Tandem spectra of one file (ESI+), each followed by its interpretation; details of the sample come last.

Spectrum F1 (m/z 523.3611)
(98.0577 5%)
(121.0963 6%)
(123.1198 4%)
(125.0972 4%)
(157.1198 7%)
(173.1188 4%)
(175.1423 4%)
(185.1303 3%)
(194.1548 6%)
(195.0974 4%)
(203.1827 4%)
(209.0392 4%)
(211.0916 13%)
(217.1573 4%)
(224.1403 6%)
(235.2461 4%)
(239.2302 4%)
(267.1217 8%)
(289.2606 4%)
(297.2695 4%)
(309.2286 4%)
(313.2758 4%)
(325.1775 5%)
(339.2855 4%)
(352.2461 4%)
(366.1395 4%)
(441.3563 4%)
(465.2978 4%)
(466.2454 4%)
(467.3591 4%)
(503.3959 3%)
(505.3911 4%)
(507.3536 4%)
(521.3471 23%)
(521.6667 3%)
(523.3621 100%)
Ion formula probably C28H52NaO7+. A better scan would help confirm this. Retention time: 7.8 min.

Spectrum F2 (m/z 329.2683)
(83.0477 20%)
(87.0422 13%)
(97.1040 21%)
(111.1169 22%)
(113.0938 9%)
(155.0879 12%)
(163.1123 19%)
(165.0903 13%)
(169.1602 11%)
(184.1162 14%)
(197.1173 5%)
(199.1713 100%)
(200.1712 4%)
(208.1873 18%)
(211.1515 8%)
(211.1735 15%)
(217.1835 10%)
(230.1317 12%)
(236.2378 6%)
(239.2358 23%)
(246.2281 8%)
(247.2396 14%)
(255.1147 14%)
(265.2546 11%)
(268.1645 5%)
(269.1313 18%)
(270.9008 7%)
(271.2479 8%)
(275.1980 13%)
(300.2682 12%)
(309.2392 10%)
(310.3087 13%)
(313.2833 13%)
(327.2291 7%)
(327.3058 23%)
Fragments with one fitting formula: 111.1169 C8H15+. Retention time: 7.8 min.

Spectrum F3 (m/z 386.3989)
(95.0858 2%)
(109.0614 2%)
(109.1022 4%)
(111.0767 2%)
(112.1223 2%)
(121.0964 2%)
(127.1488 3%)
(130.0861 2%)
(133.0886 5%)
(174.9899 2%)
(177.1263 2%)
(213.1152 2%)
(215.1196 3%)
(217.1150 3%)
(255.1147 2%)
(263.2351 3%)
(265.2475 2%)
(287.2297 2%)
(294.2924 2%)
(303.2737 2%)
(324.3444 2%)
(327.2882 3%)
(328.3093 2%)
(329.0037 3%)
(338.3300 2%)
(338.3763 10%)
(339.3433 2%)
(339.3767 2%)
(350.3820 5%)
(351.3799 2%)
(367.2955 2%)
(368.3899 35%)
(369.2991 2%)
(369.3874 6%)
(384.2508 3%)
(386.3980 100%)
Ion formula probably C24H52NO2+. Estimated probability 0.86. Retention time: 7.9 min.
Assigned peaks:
- 95.0858: C7H11+
- 109.1022: C8H13+
- 127.1488: C9H19+
- 338.3763: C23H48N+ (loss of CH4O2)
- 368.3899: C24H50NO+ (loss of H2O)
- 386.3980: C24H52NO2+ precursor

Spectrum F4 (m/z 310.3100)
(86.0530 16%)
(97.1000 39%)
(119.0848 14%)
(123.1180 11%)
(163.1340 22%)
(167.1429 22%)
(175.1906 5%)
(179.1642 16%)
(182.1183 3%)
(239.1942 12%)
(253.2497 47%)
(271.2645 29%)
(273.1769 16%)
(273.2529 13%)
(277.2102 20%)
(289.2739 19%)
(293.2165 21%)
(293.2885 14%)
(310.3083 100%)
Ion formula probably C20H40NO+. Retention time: 7.9 min.

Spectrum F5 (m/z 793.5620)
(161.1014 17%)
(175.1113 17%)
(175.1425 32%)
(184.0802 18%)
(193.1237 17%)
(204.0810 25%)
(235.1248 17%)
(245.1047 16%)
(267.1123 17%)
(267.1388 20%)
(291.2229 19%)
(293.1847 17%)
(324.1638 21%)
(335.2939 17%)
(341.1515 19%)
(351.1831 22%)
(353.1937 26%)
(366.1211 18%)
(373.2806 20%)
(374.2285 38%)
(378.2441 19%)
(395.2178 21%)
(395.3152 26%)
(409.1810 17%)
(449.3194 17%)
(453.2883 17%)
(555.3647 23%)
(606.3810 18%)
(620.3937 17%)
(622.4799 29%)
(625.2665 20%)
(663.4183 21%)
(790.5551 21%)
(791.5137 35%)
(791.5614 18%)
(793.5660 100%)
Ion formula probably C40H82NaO13+. This ion alone may not settle the call. Retention time: 7.9 min.

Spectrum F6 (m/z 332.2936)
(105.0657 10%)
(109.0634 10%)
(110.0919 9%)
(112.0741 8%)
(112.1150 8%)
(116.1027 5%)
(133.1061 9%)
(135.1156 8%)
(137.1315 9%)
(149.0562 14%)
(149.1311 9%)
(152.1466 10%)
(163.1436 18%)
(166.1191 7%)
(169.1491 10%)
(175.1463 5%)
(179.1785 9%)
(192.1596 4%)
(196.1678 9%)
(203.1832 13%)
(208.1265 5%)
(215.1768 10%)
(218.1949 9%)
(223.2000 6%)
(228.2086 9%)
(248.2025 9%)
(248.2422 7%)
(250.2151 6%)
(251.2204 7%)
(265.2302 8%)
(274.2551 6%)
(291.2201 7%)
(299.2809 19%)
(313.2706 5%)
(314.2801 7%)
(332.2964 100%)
Ion formula probably C22H38NO+. Retention time: 7.9 min.

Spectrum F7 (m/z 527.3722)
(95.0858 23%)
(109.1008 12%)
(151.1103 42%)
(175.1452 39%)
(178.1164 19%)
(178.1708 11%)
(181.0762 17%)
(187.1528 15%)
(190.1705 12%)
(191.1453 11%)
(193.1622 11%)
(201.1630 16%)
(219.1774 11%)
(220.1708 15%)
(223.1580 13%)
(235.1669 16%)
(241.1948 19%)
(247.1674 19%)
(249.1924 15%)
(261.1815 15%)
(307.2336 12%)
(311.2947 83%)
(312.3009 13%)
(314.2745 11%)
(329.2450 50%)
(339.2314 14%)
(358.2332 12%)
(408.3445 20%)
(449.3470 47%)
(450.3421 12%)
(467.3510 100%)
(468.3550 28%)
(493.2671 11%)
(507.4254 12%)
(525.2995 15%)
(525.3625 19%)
Ion formula probably C33H51O5+. Retention time: 8.0 min.

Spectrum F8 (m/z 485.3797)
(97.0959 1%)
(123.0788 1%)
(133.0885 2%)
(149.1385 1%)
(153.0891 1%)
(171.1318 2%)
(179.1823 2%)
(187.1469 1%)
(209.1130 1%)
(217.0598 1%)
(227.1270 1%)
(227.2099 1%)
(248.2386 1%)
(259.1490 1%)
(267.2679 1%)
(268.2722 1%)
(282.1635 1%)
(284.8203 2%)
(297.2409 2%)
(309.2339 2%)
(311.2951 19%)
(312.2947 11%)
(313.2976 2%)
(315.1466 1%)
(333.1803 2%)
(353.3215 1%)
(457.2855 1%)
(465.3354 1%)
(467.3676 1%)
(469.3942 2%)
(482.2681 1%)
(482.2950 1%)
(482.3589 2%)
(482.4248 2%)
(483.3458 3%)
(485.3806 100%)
Ion formula probably C26H54NaO6+. This ion alone may not settle the call. Retention time: 8.0 min.

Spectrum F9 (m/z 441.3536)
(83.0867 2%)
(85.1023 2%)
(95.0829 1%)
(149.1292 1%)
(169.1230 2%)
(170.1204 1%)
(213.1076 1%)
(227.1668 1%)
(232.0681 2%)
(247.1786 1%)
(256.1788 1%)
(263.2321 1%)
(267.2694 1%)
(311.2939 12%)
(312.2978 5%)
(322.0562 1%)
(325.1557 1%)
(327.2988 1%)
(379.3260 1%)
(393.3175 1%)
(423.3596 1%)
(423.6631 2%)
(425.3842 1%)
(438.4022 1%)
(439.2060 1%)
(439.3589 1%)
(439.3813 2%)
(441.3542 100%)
Ion formula probably C24H50NaO5+. This ion alone may not settle the call. Retention time: 8.1 min.

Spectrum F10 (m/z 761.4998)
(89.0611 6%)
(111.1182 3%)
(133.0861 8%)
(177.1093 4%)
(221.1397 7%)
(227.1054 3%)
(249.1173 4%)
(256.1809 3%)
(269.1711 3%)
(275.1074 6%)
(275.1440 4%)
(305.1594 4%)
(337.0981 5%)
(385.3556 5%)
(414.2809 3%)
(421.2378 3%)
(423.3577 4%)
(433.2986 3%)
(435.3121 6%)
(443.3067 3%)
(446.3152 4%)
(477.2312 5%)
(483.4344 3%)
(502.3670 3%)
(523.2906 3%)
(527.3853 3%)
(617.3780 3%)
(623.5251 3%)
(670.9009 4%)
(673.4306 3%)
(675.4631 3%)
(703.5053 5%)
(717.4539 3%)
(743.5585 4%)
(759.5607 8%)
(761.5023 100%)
Ion formula probably C38H74NaO13+. This spectrum alone may not be enough to confirm it. Retention time: 8.1 min.

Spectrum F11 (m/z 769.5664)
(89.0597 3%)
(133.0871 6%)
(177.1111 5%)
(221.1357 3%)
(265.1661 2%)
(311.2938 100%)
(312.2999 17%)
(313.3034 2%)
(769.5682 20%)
[M+H]+ of C40H80O13; a weak lead is CCCCCCCCCCCCCCCCCC(=O)OCCOCCOCCOCCOCCOCCOCCOCCOCCOCCOCCO or something close to it. Estimated probability 0.66. Retention time: 8.1 min.
Assigned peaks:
- 133.0871: C6H13O3+
- 177.1111: C8H17O4+
- 311.2938: C20H39O2+
- 769.5682: C40H81O13+ precursor
Ranked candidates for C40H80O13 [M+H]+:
- CCCCCCCCCCCCCCCCCC(=O)OCCOCCOCCOCCOCCOCCOCCOCCOCCOCCOCCO (0.66)
- something else (0.34)

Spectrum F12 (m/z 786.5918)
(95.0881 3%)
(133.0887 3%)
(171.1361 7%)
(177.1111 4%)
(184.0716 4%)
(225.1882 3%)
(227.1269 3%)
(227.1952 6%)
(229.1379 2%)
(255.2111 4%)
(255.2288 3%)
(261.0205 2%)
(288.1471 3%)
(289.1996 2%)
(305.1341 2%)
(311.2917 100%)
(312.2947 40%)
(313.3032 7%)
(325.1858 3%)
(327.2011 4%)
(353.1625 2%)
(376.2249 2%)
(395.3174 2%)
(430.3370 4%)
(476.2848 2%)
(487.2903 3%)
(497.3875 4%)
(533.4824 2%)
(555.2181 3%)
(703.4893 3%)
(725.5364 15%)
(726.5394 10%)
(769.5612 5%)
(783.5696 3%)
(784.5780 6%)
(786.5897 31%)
Ion formula probably C40H84NO13+. Estimated probability 0.63. Retention time: 8.1 min.
Assigned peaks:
- 177.1111: C8H17O4+
- 311.2917: C20H39O2+
- 327.2011: C14H31O8+
- 725.5364: C38H77O12+ (loss of C2H7NO)
- 726.5394: C37H76NO12+ (loss of C3H8O)
- 769.5612: C40H81O13+ (loss of NH3)
- 786.5897: C40H84NO13+ precursor

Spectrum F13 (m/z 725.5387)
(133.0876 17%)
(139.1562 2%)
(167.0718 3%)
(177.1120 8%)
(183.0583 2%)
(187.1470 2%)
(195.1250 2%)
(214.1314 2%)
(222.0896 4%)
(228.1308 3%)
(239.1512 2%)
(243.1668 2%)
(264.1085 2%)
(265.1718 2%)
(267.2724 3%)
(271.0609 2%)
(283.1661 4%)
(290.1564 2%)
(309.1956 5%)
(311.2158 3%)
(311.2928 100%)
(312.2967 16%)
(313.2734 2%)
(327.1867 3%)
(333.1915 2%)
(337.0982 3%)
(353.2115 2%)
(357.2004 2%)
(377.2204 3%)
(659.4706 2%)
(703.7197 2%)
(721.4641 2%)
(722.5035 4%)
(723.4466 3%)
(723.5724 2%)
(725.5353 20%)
Likely formula C38H76O12 ([M+H]+, ion C38H77O12+). A better scan would help confirm this. Estimated probability 0.70. Retention time: 8.2 min.
Assigned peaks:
- 177.1120: C8H17O4+
- 311.2928: C20H39O2+
- 725.5353: C38H77O12+ precursor
Ranked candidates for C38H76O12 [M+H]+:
- CCCCCCCCCCCCCCCCCC(=O)OCCOCCOCCOCCOCCOCCOCCOCCOCCOCCO (0.13)
- something else (0.87)

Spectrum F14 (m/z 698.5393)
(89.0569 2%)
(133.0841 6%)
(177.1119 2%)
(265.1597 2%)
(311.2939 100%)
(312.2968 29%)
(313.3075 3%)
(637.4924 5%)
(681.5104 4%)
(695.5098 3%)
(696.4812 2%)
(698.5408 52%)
[M+NH4]+ of C36H72O11; a weak lead is CCCCCCCCCCCCCCCCCC(=O)OCCOCCOCCOCCOCCOCCOCCOCCOCCO or something close to it. Likely class: Fatty Acyls. Estimated probability 0.68. Retention time: 8.2 min.
Assigned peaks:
- 311.2939: C20H39O2+
- 637.4924: C34H69O10+ (loss of C2H7NO)
- 681.5104: C36H73O11+ (loss of NH3)
- 698.5408: C36H76NO11+ precursor
Ranked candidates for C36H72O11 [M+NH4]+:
- CCCCCCCCCCCCCCCCCC(=O)OCCOCCOCCOCCOCCOCCOCCOCCOCCO (0.68)
- something else (0.32)

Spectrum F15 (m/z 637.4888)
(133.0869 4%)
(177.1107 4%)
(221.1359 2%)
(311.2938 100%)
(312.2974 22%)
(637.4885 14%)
[M+H]+ of C34H68O10; a weak lead is CCCCCCCCCCCCCCCCCC(=O)OCCOCCOCCOCCOCCOCCOCCOCCO or something close to it. Likely class: Fatty Acyls. Estimated probability 0.64. Retention time: 8.2 min.
Assigned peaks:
- 311.2938: C20H39O2+
- 637.4885: C34H69O10+ precursor
Ranked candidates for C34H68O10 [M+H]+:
- CCCCCCCCCCCCCCCCCC(=O)OCCOCCOCCOCCOCCOCCOCCOCCO (0.64)
- something else (0.36)

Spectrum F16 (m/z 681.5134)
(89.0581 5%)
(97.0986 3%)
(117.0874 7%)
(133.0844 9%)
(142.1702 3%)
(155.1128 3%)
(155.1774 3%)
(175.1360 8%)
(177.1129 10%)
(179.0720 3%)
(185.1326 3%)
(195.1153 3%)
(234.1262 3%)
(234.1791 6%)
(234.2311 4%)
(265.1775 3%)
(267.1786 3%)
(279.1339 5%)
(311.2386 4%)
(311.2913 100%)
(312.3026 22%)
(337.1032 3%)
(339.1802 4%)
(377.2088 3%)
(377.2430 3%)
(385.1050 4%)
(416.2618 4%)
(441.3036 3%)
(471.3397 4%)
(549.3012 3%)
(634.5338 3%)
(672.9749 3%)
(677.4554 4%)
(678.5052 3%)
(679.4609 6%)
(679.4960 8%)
Ion formula probably C36H73O11+. A better scan would help confirm this. Some main peaks are unassigned, so the spectrum may be mixed. Retention time: 8.2 min.

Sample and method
Species: Homo sapiens
MS platform: maXis
Preparation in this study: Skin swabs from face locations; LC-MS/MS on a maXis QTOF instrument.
This injection: time: day 1, 8 hours after first use; treatment: Colgate facial cleanser; material: facial skin swab
Title: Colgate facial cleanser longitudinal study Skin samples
Tags: Facial cleanser, skin, temporal
MassIVE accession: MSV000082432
